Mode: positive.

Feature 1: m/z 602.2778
84.025 <143> | 86.074 <171> | 127.037 <108> | 129.085 <150> | 130.042 <89>
132.087 <119> | 143.064 <267> | 147.062 <759> | 155.067 <148> | 156.062 <180>
171.063 <999> | 173.043 <91> | 188.094 <110> <C9H10N5+> | 200.129 <101> <C10H18NO3+> | 213.114 <125> <C12H13N4+>
244.090 <92> | 250.111 <92> | 256.155 <310> | 260.154 <155> | 261.113 <120>
274.095 <157> | 284.155 <450> | 285.150 <113> <C7H21N6O6+> | 325.095 <141> | 326.113 <91>
327.100 <89> | 341.102 <92> | 343.116 <317> | 354.176 <187> | 378.667 <101>
401.185 <92> | 411.189 <120> | 415.206 <92> | 430.226 <656> | 431.221 <129>
456.201 <277> <C21H26N7O5+ (loss of C3H14O6)>
Annotation?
Likely formula C24H39N7O11 ([M+H]+, ion C24H40N7O11+). Class: Carboxylic acids and derivatives. A better scan would help confirm this. Retention 1.5 min.

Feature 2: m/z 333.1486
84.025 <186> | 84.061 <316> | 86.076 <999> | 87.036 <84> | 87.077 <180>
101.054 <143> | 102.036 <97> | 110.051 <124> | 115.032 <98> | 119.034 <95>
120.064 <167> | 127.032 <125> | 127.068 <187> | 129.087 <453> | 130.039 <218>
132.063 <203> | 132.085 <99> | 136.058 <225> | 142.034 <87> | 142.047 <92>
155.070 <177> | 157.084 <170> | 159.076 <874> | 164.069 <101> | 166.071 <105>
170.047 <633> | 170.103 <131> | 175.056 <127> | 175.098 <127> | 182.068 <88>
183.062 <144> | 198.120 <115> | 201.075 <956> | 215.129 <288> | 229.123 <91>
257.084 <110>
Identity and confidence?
Small ions: 170.103 C6H12N5O+, 159.076 C6H11N2O3+. Retention 1.5 min.

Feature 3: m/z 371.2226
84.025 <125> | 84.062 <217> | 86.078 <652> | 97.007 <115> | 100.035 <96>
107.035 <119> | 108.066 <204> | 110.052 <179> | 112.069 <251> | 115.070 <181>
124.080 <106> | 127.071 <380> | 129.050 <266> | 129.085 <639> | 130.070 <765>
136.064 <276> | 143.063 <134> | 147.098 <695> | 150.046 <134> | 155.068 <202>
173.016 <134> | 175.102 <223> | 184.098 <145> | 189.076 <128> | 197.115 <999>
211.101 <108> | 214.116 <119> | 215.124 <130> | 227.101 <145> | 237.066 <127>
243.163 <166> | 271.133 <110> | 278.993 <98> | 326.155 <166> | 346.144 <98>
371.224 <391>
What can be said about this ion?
Small ions: 108.066 C3H10NO3+. Retention 1.5 min.

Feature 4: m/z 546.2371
84.025 <168> | 84.060 <136> | 86.079 <128> | 127.074 <109> | 129.085 <483>
139.082 <115> | 143.065 <151> | 157.082 <288> | 158.085 <122> | 171.063 <206> <C6H9N3O3+•>
185.077 <395> <C4H13N2O6+> | 186.082 <180> | 187.097 <210> | 189.071 <113> <C15H9+> | 199.033 <120>
215.092 <178> | 227.052 <170> <C5H11N2O8+> | 235.080 <600> <C9H15O7+> | 269.116 <141> | 283.122 <115> <C20H15N2+>
307.142 <149> | 317.166 <113> | 325.070 <126> | 325.126 <126> <C11H21N2O9+> | 332.136 <999> <C17H20N2O5+•>
333.137 <136> | 368.080 <143> <C10H16N4O11+•> | 387.164 <153> | 398.187 <120> <C13H28N5O9+ (loss of C9H8O2)> | 411.243 <124>
439.207 <120> <C21H31N2O8+ (loss of CH5N3O3)> | 459.188 <204> | 463.740 <109> | 473.244 <118> | 477.205 <122> <C18H31N5O10+•>
484.240 <139> <C21H34N5O8+ (loss of CH2O3)>
Best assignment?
Tentative composition C22H36N5O11+. A better scan would help confirm this. Retention 1.5 min.

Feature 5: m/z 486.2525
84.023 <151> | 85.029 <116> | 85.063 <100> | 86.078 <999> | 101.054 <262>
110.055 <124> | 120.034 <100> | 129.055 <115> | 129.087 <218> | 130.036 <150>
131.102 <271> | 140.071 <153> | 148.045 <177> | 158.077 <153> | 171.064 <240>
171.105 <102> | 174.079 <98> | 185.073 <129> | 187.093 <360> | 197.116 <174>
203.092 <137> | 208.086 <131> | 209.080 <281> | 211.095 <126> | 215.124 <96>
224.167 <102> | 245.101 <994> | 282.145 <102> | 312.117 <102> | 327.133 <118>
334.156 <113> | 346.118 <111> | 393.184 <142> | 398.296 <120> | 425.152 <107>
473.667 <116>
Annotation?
Small ions: 140.071 C7H10NO2+, 129.055 C6H9O3+, 85.029 C4H5O2+. Retention 1.5 min.

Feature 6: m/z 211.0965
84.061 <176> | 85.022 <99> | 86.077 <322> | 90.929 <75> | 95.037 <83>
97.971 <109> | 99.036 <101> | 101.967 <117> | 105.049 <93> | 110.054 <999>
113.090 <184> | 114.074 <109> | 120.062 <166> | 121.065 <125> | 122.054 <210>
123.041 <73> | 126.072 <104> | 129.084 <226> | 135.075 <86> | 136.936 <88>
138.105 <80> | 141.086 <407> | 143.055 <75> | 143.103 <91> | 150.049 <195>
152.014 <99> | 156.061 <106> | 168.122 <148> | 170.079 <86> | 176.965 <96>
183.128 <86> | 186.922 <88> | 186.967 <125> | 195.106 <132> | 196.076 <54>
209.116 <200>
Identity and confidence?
Tentative composition C11H15O4+. Another ion of the same compound would help confirm this. Much of the strong signal is not assigned to this ion. Retention 1.5 min.

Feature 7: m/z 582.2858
84.026 <247> | 127.074 <180> | 129.084 <203> | 136.061 <142> | 155.067 <180>
184.064 <133> <C11H8N2O+•> | 187.099 <375> <C12H13NO+•> | 188.097 <194> | 203.089 <155> | 216.116 <269>
226.104 <328> | 226.145 <136> <C15H18N2+•> | 230.123 <133> | 231.087 <158> | 254.104 <180> <C13H12N5O+>
268.128 <258> <C12H18N3O4+> | 323.114 <136> <C16H19O7+> | 325.155 <153> <C19H21N2O3+> | 340.138 <158> | 341.147 <189>
353.144 <203> | 355.161 <166> <C15H23N4O6+> | 357.168 <527> | 359.142 <155> <C13H21N5O7+•> | 379.173 <175>
386.189 <178> <C12H28N5O9+ (loss of C13H12N2)> | 396.184 <416> <C12H26N7O8+ (loss of C13H14O)> | 414.241 <197> | 421.691 <158> | 454.225 <999> <C15H32N7O9+ (loss of C10H8)>
455.228 <508> | 465.476 <139> | 511.240 <161> <C23H35N4O9+ (loss of C2H5N3)> | 527.242 <175> | 553.088 <144>
582.286 <153> <precursor>
Which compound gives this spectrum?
Tentative composition C25H40N7O9+. A better scan would help confirm this. Retention 1.5 min.
Candidates for C25H39N7O9 [M+H]+, with the chance of each: 10% CC(N)C(=O)NCC(=O)N1CCCC1C(=O)N1CC(O)CC1C(=O)NCC(=O)N1CCCC1C(=O)NC(C)C(=O)O (in silico) | 90% something else

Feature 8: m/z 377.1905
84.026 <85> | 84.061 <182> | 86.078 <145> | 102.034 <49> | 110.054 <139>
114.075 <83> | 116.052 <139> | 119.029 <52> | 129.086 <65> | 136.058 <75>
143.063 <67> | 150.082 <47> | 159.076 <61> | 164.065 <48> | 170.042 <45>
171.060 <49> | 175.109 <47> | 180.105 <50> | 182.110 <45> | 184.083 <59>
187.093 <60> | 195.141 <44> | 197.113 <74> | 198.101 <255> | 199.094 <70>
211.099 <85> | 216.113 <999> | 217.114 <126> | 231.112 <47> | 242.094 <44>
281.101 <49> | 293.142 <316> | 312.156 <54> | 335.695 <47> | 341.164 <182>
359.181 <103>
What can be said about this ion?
Composition C16H29N2O8+; not identified further. A better scan would help confirm this. Retention 1.6 min.

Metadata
MS platform: maXis
Extract: methanol
Strain: Gardnerella vaginalis JCP7275
Medium: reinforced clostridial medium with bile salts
Time: 72 h anaerobic incubation
Run type: medium control
Method: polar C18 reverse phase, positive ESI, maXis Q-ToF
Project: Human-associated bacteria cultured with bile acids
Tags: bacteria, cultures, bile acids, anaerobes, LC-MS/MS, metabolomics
